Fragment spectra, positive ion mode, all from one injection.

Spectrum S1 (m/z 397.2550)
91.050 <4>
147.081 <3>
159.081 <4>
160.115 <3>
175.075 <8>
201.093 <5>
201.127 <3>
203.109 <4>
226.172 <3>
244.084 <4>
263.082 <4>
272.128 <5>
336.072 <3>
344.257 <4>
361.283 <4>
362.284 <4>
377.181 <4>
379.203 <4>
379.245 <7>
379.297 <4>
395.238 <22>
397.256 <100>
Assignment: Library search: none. Formula: undetermined. Neutral losses: H2O to 379.245. Retention time: 252 s.

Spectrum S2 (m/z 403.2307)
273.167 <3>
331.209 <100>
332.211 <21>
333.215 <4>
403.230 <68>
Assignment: Ion C18H36NaO8+, likely [M+Na]+ of C18H36O8; structure open. Retention time: 253 s.
Chance of each structure for C18H36O8 [M+Na]+: CC(O)COC(C)COC(C)COC(C)COC(C)COCCC(=O)O, p=0.30; CCC(C)COCCOCCOCCOCCOCCOCCC(=O)O, p=0.12; CC(O)COC(C)COC(C)COC(C)COC(C)COC(C)C(=O)O (in silico), p=0.03; none of these, p=0.55

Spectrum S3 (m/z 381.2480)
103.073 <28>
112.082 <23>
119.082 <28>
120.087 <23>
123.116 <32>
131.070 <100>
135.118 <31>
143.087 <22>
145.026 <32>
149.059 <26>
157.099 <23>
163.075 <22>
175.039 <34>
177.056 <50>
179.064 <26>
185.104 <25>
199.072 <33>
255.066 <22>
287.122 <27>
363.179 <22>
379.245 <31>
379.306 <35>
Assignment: Ion formula probably C18H37O8+. This ion alone may not settle the call. Much of the strong signal is not assigned to this ion. Retention time: 255 s.

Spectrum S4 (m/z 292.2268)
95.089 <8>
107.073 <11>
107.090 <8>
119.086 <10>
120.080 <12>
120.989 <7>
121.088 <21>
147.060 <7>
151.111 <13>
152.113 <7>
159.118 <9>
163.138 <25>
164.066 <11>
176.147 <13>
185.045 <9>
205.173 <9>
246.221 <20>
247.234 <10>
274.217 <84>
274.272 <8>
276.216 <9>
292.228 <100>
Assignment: Ion C18H30NO2+, likely [M+H]+ of C18H29NO2; structure open. Retention time: 258 s.
Assigned peaks: m/z 292.228 C18H30NO2+ (precursor); m/z 274.217 C18H28NO+ loss of H2O; m/z 246.221 C17H28N+ loss of CH2O2; m/z 159.118 C12H15+; m/z 151.111 C10H15O+; m/z 120.080 C8H10N+; m/z 119.086 C9H11+

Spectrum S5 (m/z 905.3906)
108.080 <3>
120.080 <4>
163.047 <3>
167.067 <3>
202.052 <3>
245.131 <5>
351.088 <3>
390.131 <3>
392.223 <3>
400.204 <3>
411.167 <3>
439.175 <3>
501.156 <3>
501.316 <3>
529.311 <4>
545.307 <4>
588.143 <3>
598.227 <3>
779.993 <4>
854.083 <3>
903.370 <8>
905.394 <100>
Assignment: Ion formula probably C49H54N8NaO8+. A better scan would help confirm this. Retention time: 259 s.
Assigned peaks: m/z 905.394 C49H54N8NaO8+ (precursor); m/z 120.080 C8H10N+

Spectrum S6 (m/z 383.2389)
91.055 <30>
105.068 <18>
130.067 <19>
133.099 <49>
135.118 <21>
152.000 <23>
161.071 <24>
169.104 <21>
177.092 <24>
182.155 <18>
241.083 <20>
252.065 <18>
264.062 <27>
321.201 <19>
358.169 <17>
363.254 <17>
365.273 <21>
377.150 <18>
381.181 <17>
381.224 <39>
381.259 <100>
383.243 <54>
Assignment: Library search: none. Formula: undetermined. By mass alone: 91.055 C7H7+. Often a marker: 91.055 (benzyl or tropylium); isomers are possible. Retention time: 262 s.

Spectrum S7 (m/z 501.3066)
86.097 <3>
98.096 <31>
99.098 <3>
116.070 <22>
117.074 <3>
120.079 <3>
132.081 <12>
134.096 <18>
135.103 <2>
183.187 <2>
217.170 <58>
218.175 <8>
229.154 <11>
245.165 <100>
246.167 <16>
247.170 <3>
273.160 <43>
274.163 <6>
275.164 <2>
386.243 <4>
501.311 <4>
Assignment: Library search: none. Formula: undetermined. By mass alone: 132.081 C9H10N+, 116.070 C5H10NO2+, 98.096 C6H12N+. Retention time: 262 s.

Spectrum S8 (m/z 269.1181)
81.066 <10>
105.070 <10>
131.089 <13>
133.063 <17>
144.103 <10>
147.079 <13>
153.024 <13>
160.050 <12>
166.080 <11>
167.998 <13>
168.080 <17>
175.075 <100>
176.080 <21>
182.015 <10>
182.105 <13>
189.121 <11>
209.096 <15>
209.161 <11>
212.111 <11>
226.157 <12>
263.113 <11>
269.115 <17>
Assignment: Ion formula probably C17H17O3+. Much of the strong signal is not assigned to this ion. Retention time: 263 s.

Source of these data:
Sample origin: Mus musculus
Acquired on: maXis
Study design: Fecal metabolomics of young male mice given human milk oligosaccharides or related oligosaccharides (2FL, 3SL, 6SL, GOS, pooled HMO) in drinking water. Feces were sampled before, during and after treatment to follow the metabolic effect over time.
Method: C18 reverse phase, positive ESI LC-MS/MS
Time: day of treatment: d3
Treatment: 2FL in drinking water
Treatment stage: Treatment
Material: feces
